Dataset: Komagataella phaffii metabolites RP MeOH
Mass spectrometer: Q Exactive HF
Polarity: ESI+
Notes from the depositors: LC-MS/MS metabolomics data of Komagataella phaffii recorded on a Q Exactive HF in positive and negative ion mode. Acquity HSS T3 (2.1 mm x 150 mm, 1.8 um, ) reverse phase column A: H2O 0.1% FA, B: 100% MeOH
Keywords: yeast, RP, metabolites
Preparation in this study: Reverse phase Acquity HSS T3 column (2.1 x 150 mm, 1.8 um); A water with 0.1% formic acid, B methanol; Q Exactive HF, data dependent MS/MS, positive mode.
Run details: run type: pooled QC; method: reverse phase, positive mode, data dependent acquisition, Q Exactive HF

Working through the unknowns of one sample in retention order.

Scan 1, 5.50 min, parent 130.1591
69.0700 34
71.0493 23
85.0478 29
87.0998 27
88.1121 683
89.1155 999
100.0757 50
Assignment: Composition C8H20N+; not identified further. Some main peaks are unassigned, so the spectrum may be mixed.

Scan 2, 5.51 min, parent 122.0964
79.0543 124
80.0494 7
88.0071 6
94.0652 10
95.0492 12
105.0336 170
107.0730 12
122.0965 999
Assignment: Composition C8H12N+; not identified further.

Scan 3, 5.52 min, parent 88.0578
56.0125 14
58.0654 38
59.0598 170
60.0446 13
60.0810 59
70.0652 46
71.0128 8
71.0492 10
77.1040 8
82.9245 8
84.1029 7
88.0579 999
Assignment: Unassigned.

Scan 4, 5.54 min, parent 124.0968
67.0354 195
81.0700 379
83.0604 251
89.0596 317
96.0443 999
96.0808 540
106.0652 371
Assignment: Losses from the precursor: H2O + NH3 to 89.0596.

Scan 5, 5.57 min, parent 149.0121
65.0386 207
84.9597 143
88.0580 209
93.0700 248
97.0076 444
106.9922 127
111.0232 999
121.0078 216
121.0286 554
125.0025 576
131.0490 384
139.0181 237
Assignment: Unknown.

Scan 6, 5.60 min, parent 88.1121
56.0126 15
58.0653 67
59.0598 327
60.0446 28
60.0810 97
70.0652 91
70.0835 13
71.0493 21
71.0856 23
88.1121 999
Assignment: Likely formula C5H13N ([M+H]+, ion C5H14N+).

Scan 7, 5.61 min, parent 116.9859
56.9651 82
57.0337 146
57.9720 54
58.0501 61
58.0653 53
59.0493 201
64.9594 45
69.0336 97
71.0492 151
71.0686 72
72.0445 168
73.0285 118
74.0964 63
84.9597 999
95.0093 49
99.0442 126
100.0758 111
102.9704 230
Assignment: Reads as calcium adduct ion (CaC2H5O3+).

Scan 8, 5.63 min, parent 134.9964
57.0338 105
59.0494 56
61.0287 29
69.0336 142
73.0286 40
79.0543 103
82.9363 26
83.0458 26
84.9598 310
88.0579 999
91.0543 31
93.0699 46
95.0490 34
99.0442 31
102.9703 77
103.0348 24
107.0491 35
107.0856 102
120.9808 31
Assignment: Unknown.

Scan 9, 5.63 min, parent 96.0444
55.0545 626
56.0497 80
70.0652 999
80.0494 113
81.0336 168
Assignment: Composition C5H6NO+; not identified further. Some main peaks are unassigned, so the spectrum may be mixed.

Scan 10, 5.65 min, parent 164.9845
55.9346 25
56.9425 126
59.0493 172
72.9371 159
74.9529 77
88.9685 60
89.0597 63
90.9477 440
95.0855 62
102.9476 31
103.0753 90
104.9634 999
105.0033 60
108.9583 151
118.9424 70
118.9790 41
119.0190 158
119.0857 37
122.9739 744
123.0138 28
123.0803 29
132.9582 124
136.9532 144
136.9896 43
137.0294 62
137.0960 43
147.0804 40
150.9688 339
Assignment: Reads as iron adduct ion (FeC3H9O4+).

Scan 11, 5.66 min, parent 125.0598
55.0181 49 (C3H3O+ (loss of C4H6O))
55.0545 169 (C4H7+ (loss of C3H2O2))
65.0387 151 (C5H5+ (loss of C2H4O2))
67.0544 916 (C5H7+ (loss of C2H2O2))
69.0336 94 (C4H5O+ (loss of C3H4O))
69.0699 101 (C5H9+ (loss of C2O2))
79.0542 214 (C6H7+ (loss of CH2O2))
81.0335 51 (C5H5O+ (loss of C2H4O))
82.0414 167
83.0492 265 (C5H7O+ (loss of C2H2O))
83.0604 70
84.0445 116
95.0492 86 (C6H7O+ (loss of CH2O))
97.0648 999 (C6H9O+ (loss of CO))
107.0490 75 (C7H7O+ (loss of H2O))
111.0234 197
113.0838 35
123.0247 48
125.0598 553 (C7H9O2+ (precursor))
Assignment: Likely formula C7H8O2 ([M+H]+, ion C7H9O2+).

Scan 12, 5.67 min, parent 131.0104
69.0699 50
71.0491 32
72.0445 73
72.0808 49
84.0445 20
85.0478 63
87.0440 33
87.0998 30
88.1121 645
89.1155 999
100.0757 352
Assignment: No confident match or formula.

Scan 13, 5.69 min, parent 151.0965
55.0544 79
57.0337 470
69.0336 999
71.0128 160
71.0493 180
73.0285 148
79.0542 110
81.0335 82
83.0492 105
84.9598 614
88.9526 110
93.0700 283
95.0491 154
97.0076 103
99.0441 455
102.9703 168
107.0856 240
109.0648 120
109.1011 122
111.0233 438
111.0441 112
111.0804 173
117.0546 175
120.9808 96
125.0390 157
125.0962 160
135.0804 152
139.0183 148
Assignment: Likely formula C6H14O4 ([M+H]+, ion C6H15O4+). Some main peaks are unassigned, so the spectrum may be mixed.

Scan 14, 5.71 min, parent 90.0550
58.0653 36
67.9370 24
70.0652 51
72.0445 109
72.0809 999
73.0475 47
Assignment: Composition C3H8NO2+; not identified further.

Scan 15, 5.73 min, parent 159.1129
71.0492 34
72.0445 119 (C3H6NO+ (loss of C4H9NO))
72.0809 58 (C4H10N+ (loss of C3H5NO2))
81.0700 65 (C6H9+ (loss of CH6N2O2))
88.0758 21
95.0856 62
99.0805 33
100.0758 999 (C5H10NO+ (loss of C2H5NO))
103.1231 47 (C5H15N2+ (loss of C2O2))
113.0597 27
131.0857 22
131.1180 175 (C6H15N2O+ (loss of CO))
141.0913 28
144.9977 24
Assignment: Likely formula C7H14N2O2 ([M+H]+, ion C7H15N2O2+).
Chance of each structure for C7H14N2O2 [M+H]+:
- N-[3-[formyl(methyl)amino]propyl]-N-methylformamide, CN(C=O)CCCN(C)C=O, p=0.13
- N-(4-formamidobutyl)acetamide, CC(=O)NCCCCNC=O (in silico), p=0.06
- not listed, p=0.81
